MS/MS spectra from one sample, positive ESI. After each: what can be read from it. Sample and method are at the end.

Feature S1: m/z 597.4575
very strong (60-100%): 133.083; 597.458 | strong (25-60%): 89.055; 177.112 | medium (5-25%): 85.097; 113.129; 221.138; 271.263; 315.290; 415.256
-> Ion C31H65O10+, likely [M+H]+ of C31H64O10; structure open. Retention 292 s.

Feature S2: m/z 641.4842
very strong (60-100%): 133.083; 641.482 [C33H69O11+ (precursor)] | strong (25-60%): 89.056; 177.111 [C8H17O4+]; 221.139 [C10H21O5+] | medium (5-25%): 113.129; 265.165 [C12H25O6+]; 271.263 [C17H35O2+]; 315.289 [C19H39O3+]; 459.280 [C20H43O11+]
-> Ion formula C33H69O11+; adduct and structure open. Class: Organooxygen compounds. Retention 292 s.

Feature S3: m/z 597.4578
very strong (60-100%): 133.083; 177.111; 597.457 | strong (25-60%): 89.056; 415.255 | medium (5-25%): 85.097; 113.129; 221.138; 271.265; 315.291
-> Ion C31H65O10+, likely [M+H]+ of C31H64O10; structure open. Retention 293 s.

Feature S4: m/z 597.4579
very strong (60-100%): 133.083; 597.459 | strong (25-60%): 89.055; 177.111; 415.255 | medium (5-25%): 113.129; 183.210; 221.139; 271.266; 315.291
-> Ion C31H65O10+, likely [M+H]+ of C31H64O10; structure open. Retention 294 s.

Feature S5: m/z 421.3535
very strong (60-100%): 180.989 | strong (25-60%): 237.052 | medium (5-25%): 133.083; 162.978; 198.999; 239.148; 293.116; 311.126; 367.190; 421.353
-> Ion formula C23H49O6+; adduct and structure open. A better scan would help confirm this. Much of the strong signal is not assigned to this ion. Retention 296 s.

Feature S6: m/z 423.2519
very strong (60-100%): 180.989 [C4H6O6P+] | strong (25-60%): 237.052 [C8H14O6P+] | medium (5-25%): 152.993 [C3H6O5P+]; 162.978 [C4H4O5P+]; 199.000; 293.116 [C12H22O6P+]; 311.126 [C12H24O7P+]; 349.179 [C16H30O6P+ (loss of C4H10O)]; 367.189 [C16H32O7P+ (loss of C4H8)]; 423.252 [C20H40O7P+ (precursor)]
-> Likely dibutyl 2-dibutoxyphosphorylbutanedioate, CCCCOC(=O)CC(C(=O)OCCCC)P(=O)(OCCCC)OCCCC (C20H39O7P, [M+H]+). Retention 297 s.
Candidates for C20H39O7P [M+H]+, with the chance of each: dibutyl 2-dibutoxyphosphorylbutanedioate, CCCCOC(=O)CC(C(=O)OCCCC)P(=O)(OCCCC)OCCCC, p=76%; none of these, p=24%

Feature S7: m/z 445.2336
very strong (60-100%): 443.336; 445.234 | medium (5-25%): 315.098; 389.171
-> Ion formula probably C20H39NaO7P+. Retention 297 s.

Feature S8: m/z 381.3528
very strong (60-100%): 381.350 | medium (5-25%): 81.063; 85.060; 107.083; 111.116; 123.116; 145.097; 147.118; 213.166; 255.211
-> Ion formula probably C28H45+. A better scan would help confirm this. Retention 301 s.

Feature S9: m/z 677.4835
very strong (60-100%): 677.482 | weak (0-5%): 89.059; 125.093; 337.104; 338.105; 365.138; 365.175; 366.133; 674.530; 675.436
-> Ion formula probably C34H70NaO11+. This ion alone may not settle the call. Retention 303 s.

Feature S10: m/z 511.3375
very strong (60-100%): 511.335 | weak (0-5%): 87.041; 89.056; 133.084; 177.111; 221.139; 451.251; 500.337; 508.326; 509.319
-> Ion formula probably C30H48NaO5+. This ion alone may not settle the call. Retention 305 s.

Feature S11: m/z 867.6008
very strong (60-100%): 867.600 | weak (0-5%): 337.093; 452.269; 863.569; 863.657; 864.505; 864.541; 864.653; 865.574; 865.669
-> Ion formula probably C43H88NaO15+. This ion alone may not settle the call. Retention 308 s.

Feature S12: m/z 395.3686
very strong (60-100%): 395.369 [C29H47+ (precursor)] | medium (5-25%): 133.099 [C10H13+]; 145.099 [C11H13+]; 147.116 [C11H15+]; 159.115 [C12H15+]; 255.208 [C19H27+] | weak (0-5%): 81.065; 161.130 [C12H17+]; 173.131 [C13H17+]; 301.290 [C22H37+ (loss of C7H10)]
-> Ion formula probably C29H47+. Class: Steroids and steroid derivatives. Retention 309 s.
Candidates, with the chance of each: Ikshusterol, CCC(CCC(C)C1CCC2C3C(O)C=C4CC(O)CCC4(C)C3CCC12C)C(C)C as [M+H-2H2O]+, p=19%; Stigmast-4-ene-3,6-diol, CCC(CCC(C)C1CCC2C3CC(O)C4=CC(O)CCC4(C)C3CCC12C)C(C)C as [M+H-2H2O]+, p=4%; CCC(CCC(C)C1CCC2C3C=CC4=CC=CCC4(C)C3CCC12C)C(C)C as [M+H]+, p=4%; none of these, p=73%

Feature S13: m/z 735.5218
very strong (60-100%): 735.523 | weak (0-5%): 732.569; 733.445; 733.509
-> Ion formula probably C37H76NaO12+. This ion alone may not settle the call. Retention 310 s.

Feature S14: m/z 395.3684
very strong (60-100%): 395.368 [C29H47+ (precursor)] | medium (5-25%): 145.100 [C11H13+]; 147.115 [C11H15+]; 159.116 [C12H15+] | weak (0-5%): 81.066; 85.097; 133.098; 199.147 [C15H19+]; 255.209 [C19H27+]; 275.275
-> Ion formula probably C29H47+. Retention 311 s.
Candidates, with the chance of each: Ikshusterol, CCC(CCC(C)C1CCC2C3C(O)C=C4CC(O)CCC4(C)C3CCC12C)C(C)C as [M+H-2H2O]+, p=15%; CCC(CCC(C)C1CCC2C3C=CC4=CC=CCC4(C)C3CCC12C)C(C)C as [M+H]+, p=6%; CCC(C=CC(C)C1CCC2C3CC=C4C=CCCC4(C)C3CCC12C)C(C)C as [M+H]+, p=5%; none of these, p=74%

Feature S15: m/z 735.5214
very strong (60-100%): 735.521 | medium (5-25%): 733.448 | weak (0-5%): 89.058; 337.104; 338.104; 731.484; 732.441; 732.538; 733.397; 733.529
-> Ion formula probably C37H76NaO12+. This ion alone may not settle the call. Retention 312 s.

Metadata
Organism: Homo sapiens
Instrument: maXis
Study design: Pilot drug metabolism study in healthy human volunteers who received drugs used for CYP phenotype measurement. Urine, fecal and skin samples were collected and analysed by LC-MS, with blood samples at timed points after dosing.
Sample metadata: material: skin; clinical group: healthy
Project: DrugMetabolism
